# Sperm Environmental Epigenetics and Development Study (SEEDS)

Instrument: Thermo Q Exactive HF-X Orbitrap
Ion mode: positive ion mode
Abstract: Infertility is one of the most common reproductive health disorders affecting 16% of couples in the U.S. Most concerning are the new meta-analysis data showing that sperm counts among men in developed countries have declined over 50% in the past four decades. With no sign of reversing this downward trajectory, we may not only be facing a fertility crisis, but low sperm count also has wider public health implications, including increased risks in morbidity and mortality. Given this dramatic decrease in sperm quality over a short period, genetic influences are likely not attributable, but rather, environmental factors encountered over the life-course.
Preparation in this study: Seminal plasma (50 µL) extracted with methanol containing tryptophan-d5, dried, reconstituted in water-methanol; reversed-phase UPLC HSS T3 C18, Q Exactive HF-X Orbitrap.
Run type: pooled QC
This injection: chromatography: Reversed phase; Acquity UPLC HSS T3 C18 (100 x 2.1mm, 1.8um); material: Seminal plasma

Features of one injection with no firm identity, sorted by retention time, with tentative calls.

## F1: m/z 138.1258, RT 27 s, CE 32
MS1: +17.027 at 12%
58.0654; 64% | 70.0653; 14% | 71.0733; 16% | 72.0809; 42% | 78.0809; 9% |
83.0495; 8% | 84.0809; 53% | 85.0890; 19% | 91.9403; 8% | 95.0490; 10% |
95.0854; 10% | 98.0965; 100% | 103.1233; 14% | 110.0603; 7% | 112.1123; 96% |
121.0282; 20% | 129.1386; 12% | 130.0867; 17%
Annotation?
Small ions: 98.0965 C6H12N+, 95.0854 C7H11+, 72.0809 C4H10N+, 58.0654 C3H8N+.

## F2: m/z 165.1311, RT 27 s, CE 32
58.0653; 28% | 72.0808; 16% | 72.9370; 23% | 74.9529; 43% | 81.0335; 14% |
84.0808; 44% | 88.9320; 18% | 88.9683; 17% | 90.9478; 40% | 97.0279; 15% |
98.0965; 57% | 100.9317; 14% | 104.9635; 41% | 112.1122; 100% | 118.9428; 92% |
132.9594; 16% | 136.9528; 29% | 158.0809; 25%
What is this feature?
No confident match or formula. The spectrum may be mixed.

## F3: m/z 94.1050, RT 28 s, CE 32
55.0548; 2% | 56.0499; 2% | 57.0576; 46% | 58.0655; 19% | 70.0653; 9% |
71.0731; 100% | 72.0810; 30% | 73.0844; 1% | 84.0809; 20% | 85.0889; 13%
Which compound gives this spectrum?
Unassigned. The spectrum may be mixed.
